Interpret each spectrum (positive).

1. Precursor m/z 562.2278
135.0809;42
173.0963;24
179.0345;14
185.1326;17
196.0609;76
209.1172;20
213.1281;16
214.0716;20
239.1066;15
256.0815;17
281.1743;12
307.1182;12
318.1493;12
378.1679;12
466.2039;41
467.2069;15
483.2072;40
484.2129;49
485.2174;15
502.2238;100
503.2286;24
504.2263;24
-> Best ion formula, uncertain: C28H36NO11+. Confidence 0.82. Retention 559 s.
Peaks: 173.0963: C12H13O+; 179.0345: C9H7O4+; 185.1326: C14H17+; 196.0609: C9H10NO4+; 209.1172: C12H17O3+; 213.1281: C15H17O+; 214.0716: C9H12NO5+; 239.1066: C16H15O2+; 256.0815: C11H14NO6+; 281.1743: C16H25O4+; 307.1182: C16H19O6+; 318.1493: C21H20NO2+; 378.1679: C20H26O7+•; 484.2129: C27H32O8+•; 502.2238: C27H34O9+•

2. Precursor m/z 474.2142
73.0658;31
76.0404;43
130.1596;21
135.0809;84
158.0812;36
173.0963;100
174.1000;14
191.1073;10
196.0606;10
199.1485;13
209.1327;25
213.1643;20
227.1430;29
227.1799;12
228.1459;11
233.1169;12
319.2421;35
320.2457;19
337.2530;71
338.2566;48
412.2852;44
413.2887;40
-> Best ion formula, uncertain: C25H32NO8+. A better scan would help confirm this. Confidence 0.62. Retention 558 s.
Peaks: 73.0658: C4H9O+; 76.0404: C2H6NO2+; 130.1596: C8H20N+; 158.0812: C7H12NO3+; 173.0963: C12H13O+; 191.1073: C12H15O2+; 196.0606: C9H10NO4+; 199.1485: C15H19+; 209.1327: C16H17+; 213.1643: C16H21+; 227.1430: C16H19O+; 227.1799: C17H23+; 233.1169: C14H17O3+

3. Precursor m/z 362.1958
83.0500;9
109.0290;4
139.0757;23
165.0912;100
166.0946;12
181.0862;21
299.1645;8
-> Ion C20H28NO5+, likely [M+NH4]+ of C20H24O5; structure open. Confidence 0.90. Retention 562 s.
Peaks: 83.0500: C5H7O+; 109.0290: C6H5O2+; 139.0757: C8H11O2+; 165.0912: C10H13O2+; 181.0862: C10H13O3+; 299.1645: C19H23O3+ loss of CH5NO2

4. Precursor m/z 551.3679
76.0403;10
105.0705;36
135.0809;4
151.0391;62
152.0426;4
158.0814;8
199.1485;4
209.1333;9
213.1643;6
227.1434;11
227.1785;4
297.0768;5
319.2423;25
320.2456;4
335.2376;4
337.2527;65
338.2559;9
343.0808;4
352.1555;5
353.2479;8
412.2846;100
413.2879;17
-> Ion C30H51N2O7+, likely [M+H]+ of C30H50N2O7; structure open. Confidence 0.70. Retention 555 s.
Peaks: 76.0403: C2H6NO2+; 105.0705: C8H9+; 151.0391: C8H7O3+; 158.0814: C7H12NO3+; 209.1333: C16H17+; 213.1643: C16H21+; 227.1434: C16H19O+; 297.0768: C17H13O5+; 412.2846: C23H40O6+•
Possible structures for C30H50N2O7 [M+H]+ (probability): CC(CCC(=O)NCC(=O)O)C1CCC2C3C(O)CC4CC(O)CCC4(C)C3CC(NC(C)(C)C(=O)O)C12C (12%); CC(C)NC(=O)OC1CCC2(C)C(C1)CC(O)C1C2CC(O)C2(C)C(C(C)CCC(=O)NCC(=O)O)CCC12 (3%); none of these (85%)

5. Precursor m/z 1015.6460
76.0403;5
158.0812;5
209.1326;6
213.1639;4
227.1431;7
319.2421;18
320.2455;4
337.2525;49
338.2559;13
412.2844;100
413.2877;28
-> Best ion formula, uncertain: C56H91N2O14+. Confidence 0.82. Retention 552 s.
Peaks: 76.0403: C2H6NO2+; 158.0812: C7H12NO3+; 209.1326: C16H17+; 227.1431: C16H19O+; 319.2421: C24H31+; 337.2525: C24H33O+; 412.2844: C26H38NO3+
Possible structures for C28H45NO7 [2M+H]+ (probability): CC(=O)OC1CCC2(C)C(C1)CC(O)C1C2CC(O)C2(C)C(C(C)CCC(=O)NCC(=O)O)CCC12 (in silico) (7%); CC(=O)OC1CC2CC(O)CCC2(C)C2CC(O)C3(C)C(C(C)CCC(=O)NCC(=O)O)CCC3C12 (in silico) (5%); CC(=O)OC1CC2C(C(O)CC3CC(O)CCC32C)C2CCC(C(C)CCC(=O)NCC(=O)O)C12C (in silico) (3%); none of these (85%)

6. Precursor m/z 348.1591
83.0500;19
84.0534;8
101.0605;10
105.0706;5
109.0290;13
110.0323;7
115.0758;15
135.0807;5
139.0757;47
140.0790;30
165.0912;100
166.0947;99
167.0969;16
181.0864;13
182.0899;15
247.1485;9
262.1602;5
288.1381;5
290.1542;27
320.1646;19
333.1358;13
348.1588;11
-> Best ion formula, uncertain: C22H22NO3+. Another ion of the same compound would help confirm this. Confidence 0.76. Retention 558 s.
Peaks: 83.0500: C5H7O+; 101.0605: C5H9O2+; 105.0706: C8H9+; 109.0290: C6H5O2+; 115.0758: C6H11O2+; 139.0757: C8H11O2+; 165.0912: C10H13O2+; 181.0864: C10H13O3+; 247.1485: C19H19+; 262.1602: C19H20N+ loss of C3H2O3; 288.1381: C20H18NO+ loss of C2H4O2; 290.1542: C20H20NO+ loss of C2H2O2; 320.1646: C21H22NO2+ loss of CO; 333.1358: C21H19NO3+•; 348.1588: C22H22NO3+ precursor

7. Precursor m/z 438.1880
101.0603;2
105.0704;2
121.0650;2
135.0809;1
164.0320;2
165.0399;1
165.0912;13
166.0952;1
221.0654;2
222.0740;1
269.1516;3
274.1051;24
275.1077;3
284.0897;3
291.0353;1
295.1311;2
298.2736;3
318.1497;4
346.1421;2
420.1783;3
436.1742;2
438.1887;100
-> Ion C23H29NNaO6+, likely [M+Na]+ of C23H29NO6; structure open. Confidence 0.86. Retention 556 s.
Peaks: 101.0603: C5H9O2+; 105.0704: C8H9+; 164.0320: C6H7NNaO3+; 165.0399: C5H9O6+; 165.0912: C10H13O2+; 222.0740: C9H13NNaO4+; 269.1516: C16H22NaO2+; 274.1051: C13H17NNaO4+; 284.0897: C14H15NNaO4+; 295.1311: C17H20NaO3+; 318.1497: C21H20NO2+; 346.1421: C20H21NNaO3+ loss of C3H8O3; 420.1783: C23H27NNaO5+ loss of H2O; 438.1887: C23H29NNaO6+ precursor
Possible structures for C23H29NO6 [M+Na]+ (probability): CC=C(C=C(C)C=C(C)C=CC=C(C)C(=O)C1C(=O)NC2(O)CCOC12)C(=O)OC (14%); none of these (86%)

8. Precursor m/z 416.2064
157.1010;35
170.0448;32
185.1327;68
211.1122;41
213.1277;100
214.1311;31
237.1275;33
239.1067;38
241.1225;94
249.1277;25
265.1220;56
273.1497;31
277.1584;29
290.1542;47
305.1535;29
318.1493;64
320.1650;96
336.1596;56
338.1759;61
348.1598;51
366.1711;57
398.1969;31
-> [M+H]+ of C23H29NO6; a weak lead is CC=C(C=C(C)C=C(C)C=CC=C(C)C(=O)C1C(=O)NC2(O)CCOC12)C(=O)OC or something close to it. Confidence 0.51. Retention 557 s.
Peaks: 157.1010: C12H13+; 170.0448: C7H8NO4+; 185.1327: C14H17+; 211.1122: C15H15O+; 213.1277: C15H17O+; 237.1275: C17H17O+; 239.1067: C16H15O2+; 241.1225: C16H17O2+; 249.1277: C18H17O+; 265.1220: C18H17O2+; 273.1497: C17H21O3+; 277.1584: C20H21O+; 290.1542: C20H20NO+; 305.1535: C21H21O2+; 318.1493: C21H20NO2+ loss of C2H10O4; 320.1650: C21H22NO2+ loss of C2H8O4; 336.1596: C21H22NO3+ loss of C2H8O3; 338.1759: C21H24NO3+ loss of C2H6O3; 348.1598: C22H22NO3+ loss of CH8O3; 366.1711: C22H24NO4+ loss of CH6O2; 398.1969: C23H28NO5+ loss of H2O
Possible structures for C23H29NO6 [M+H]+ (probability): CC=C(C=C(C)C=C(C)C=CC=C(C)C(=O)C1C(=O)NC2(O)CCOC12)C(=O)OC (20%); none of these (80%)

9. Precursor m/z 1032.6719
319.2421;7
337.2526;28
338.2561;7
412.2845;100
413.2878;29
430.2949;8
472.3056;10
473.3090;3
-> Ion C56H94N3O14+, likely [2M+NH4]+ of C28H45NO7; structure open. Another ion of the same compound would help confirm this. Confidence 0.85. Retention 553 s.
Peaks: 319.2421: C24H31+; 337.2526: C24H33O+; 412.2845: C26H38NO3+; 430.2949: C26H40NO4+

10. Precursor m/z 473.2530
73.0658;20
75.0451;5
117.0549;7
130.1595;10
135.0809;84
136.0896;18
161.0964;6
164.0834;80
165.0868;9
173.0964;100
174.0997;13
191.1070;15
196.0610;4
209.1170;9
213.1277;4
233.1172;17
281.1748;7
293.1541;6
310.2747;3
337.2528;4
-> Best ion formula, uncertain: C27H37O7+. Confidence 0.89. Retention 550 s.
Peaks: 73.0658: C4H9O+; 75.0451: C3H7O2+; 117.0549: C5H9O3+; 136.0896: C9H12O+•; 161.0964: C11H13O+; 164.0834: C10H12O2+•; 173.0964: C12H13O+; 191.1070: C12H15O2+; 209.1170: C12H17O3+; 213.1277: C15H17O+; 233.1172: C14H17O3+; 281.1748: C16H25O4+; 293.1541: C20H21O2+

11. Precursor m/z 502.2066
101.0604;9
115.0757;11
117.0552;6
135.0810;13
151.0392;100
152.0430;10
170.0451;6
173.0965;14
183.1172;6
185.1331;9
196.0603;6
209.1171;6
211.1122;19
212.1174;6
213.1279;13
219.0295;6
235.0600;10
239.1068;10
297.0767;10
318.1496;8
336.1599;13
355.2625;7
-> Ion C26H32NO9+, likely [M+H]+ of C26H31NO9; structure open. Confidence 0.78. Retention 556 s.
Peaks: 101.0604: C5H9O2+; 115.0757: C6H11O2+; 117.0552: C5H9O3+; 151.0392: C8H7O3+; 170.0451: C7H8NO4+; 173.0965: C12H13O+; 183.1172: C14H15+; 185.1331: C14H17+; 196.0603: C9H10NO4+; 209.1171: C12H17O3+; 211.1122: C15H15O+; 213.1279: C15H17O+; 219.0295: C11H7O5+; 235.0600: C12H11O5+; 239.1068: C16H15O2+; 297.0767: C17H13O5+; 318.1496: C21H20NO2+; 336.1599: C21H22NO3+

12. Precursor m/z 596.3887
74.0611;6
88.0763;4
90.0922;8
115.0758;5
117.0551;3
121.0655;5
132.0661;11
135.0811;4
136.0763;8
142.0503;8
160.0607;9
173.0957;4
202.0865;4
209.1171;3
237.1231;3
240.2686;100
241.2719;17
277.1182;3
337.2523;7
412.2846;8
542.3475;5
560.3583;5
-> Fragments with one fitting formula: 142.0503 C6H8NO3+, 136.0763 C8H10NO+, 132.0661 C5H10NO3+, 90.0922 C4H12NO+, 74.0611 C3H8NO+. Tentative formulas, best first: C29H59NO9P+ 0.13. Retention 555 s.

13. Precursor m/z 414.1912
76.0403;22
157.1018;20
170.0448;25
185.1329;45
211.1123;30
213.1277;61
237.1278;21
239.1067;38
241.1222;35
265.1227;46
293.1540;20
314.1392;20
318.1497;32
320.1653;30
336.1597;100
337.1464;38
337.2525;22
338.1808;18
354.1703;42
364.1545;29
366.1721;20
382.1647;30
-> Ion C23H28NO6+, likely [M+H]+ of C23H27NO6; structure open. Confidence 0.80. Retention 561 s.
Peaks: 76.0403: C2H6NO2+; 157.1018: C12H13+; 170.0448: C7H8NO4+; 185.1329: C14H17+; 211.1123: C15H15O+; 213.1277: C15H17O+; 237.1278: C17H17O+; 239.1067: C16H15O2+; 241.1222: C16H17O2+; 265.1227: C18H17O2+; 293.1540: C20H21O2+; 314.1392: C18H20NO4+; 318.1497: C21H20NO2+ loss of C2H8O4; 320.1653: C21H22NO2+ loss of C2H6O4; 336.1597: C21H22NO3+ loss of C2H6O3; 354.1703: C21H24NO4+ loss of C2H4O2; 364.1545: C22H22NO4+ loss of CH6O2; 366.1721: C22H24NO4+ loss of CH4O2; 382.1647: C22H24NO5+ loss of CH4O

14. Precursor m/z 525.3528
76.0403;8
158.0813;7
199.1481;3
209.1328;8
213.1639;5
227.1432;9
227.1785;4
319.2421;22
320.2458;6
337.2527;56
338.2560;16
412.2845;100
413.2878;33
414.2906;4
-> Ion C28H49N2O7+, likely [M+NH4]+ of C28H45NO7; structure open. Retention 551 s.

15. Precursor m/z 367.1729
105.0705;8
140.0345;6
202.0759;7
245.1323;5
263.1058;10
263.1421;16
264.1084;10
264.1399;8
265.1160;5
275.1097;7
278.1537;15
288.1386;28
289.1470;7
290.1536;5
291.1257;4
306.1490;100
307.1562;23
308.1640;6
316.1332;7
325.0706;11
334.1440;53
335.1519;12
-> Fragments with one fitting formula: 140.0345 C6H6NO3+, 105.0705 C8H9+. Retention 549 s.

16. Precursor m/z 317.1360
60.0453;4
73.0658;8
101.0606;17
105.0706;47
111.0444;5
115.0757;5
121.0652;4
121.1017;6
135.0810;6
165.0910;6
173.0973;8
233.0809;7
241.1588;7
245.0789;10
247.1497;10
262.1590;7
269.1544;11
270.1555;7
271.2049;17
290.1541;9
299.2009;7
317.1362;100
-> Best ion formula, uncertain: C16H22NaO5+. Confidence 0.83. Retention 560 s.
Peaks: 73.0658: C4H9O+; 101.0606: C5H9O2+; 105.0706: C8H9+; 111.0444: C6H7O2+; 115.0757: C6H11O2+; 121.1017: C9H13+; 165.0910: C10H13O2+; 173.0973: C12H13O+; 233.0809: C13H13O4+ loss of C3H9NaO; 245.0789: C12H14NaO4+ loss of C4H8O; 317.1362: C16H22NaO5+ precursor

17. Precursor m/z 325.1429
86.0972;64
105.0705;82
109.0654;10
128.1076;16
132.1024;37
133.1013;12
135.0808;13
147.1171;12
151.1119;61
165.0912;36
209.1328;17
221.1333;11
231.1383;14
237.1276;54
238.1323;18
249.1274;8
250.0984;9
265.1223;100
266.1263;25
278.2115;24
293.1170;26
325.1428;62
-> Precursor loses CH4O to 293.1170, C2H4O2 to 265.1223. Fragments with one fitting formula: 147.1171 C11H15+, 133.1013 C10H13+, 132.1024 C6H14NO2+, 128.1076 C7H14NO+, 109.0654 C7H9O+, 105.0705 C8H9+, 86.0972 C5H12N+. Tentative formulas, best first: C12H25N2O6S+ 0.10. Retention 549 s.

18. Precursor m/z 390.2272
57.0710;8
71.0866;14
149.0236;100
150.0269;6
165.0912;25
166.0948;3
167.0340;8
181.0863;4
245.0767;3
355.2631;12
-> Tentative formulas, best first: C22H32NO5+ 0.67. Assuming C22H32NO5+: assigned ions: 181.0863 C10H13O3+, 167.0340 C8H7O4+, 165.0912 C10H13O2+, 149.0236 C8H5O3+, 71.0866 C5H11+, 57.0710 C4H9+. Retention 557 s.

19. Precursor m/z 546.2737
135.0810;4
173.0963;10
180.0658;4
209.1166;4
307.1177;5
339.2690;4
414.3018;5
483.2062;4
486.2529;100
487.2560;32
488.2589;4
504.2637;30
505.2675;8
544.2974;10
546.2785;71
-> Precursor loses C2H2O to 504.2637, C2H4O2 to 486.2529. Retention 554 s.

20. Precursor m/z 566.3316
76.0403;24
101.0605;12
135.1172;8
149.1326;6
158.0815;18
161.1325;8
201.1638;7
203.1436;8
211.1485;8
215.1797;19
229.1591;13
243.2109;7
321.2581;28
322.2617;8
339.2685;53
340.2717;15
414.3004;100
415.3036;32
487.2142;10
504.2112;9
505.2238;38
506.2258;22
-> Ion C30H48NO9+, likely [M+H]+ of C30H47NO9; structure open. Confidence 0.76. Retention 553 s.
Peaks: 76.0403: C2H6NO2+; 101.0605: C5H9O2+; 135.1172: C10H15+; 149.1326: C11H17+; 158.0815: C7H12NO3+; 161.1325: C12H17+; 201.1638: C15H21+; 203.1436: C14H19O+; 211.1485: C16H19+; 215.1797: C16H23+; 229.1591: C16H21O+; 243.2109: C18H27+; 321.2581: C24H33+; 339.2685: C24H35O+; 414.3004: C26H40NO3+

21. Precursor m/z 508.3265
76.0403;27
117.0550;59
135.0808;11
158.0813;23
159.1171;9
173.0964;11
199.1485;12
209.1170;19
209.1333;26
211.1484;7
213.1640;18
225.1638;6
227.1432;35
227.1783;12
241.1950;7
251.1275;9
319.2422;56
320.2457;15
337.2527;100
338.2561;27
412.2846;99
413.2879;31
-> Ion C28H46NO7+, likely [M+H]+ of C28H45NO7; structure open. Likely class: Steroids and steroid derivatives. Confidence 0.93. Retention 551 s.
Peaks: 76.0403: C2H6NO2+; 117.0550: C5H9O3+; 158.0813: C7H12NO3+; 159.1171: C12H15+; 173.0964: C12H13O+; 199.1485: C15H19+; 209.1170: C12H17O3+; 209.1333: C16H17+; 211.1484: C16H19+; 213.1640: C16H21+; 225.1638: C17H21+; 227.1432: C16H19O+; 241.1950: C18H25+; 251.1275: C14H19O4+; 412.2846: C26H38NO3+ loss of C2H8O4

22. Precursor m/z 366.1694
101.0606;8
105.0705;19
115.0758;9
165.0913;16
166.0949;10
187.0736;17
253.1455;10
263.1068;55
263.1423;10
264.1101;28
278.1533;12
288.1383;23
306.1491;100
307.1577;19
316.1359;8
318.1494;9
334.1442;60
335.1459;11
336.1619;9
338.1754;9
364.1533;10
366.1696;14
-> Best ion formula, uncertain: C22H24NO4+. Confidence 0.79. Retention 556 s.
Peaks: 101.0606: C5H9O2+; 105.0705: C8H9+; 115.0758: C6H11O2+; 165.0913: C10H13O2+; 263.1068: C18H15O2+; 278.1533: C19H20NO+ loss of C3H4O3; 288.1383: C20H18NO+ loss of C2H6O3; 306.1491: C20H20NO2+ loss of C2H4O2; 307.1577: C20H21NO2+•; 316.1359: C21H18NO2+ loss of CH6O2; 318.1494: C21H20NO2+ loss of CH4O2; 334.1442: C21H20NO3+ loss of CH4O; 336.1619: C21H22NO3+ loss of CH2O; 338.1754: C21H24NO3+ loss of CO; 366.1696: C22H24NO4+ precursor

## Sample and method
Species: Fusarium fujikuroi
MS platform: Q Exactive
Study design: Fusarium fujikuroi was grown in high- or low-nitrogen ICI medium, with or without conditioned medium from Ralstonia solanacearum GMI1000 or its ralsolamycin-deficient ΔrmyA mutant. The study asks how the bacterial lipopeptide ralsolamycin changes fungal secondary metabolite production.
Medium: low-nitrogen ICI medium (6 mM NH4NO3)
Treatment: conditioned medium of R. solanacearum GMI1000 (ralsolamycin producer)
Material: culture extract
Dataset: Fusarium
Tags: Co-Culture 10% ICI 100% ICI
Accession: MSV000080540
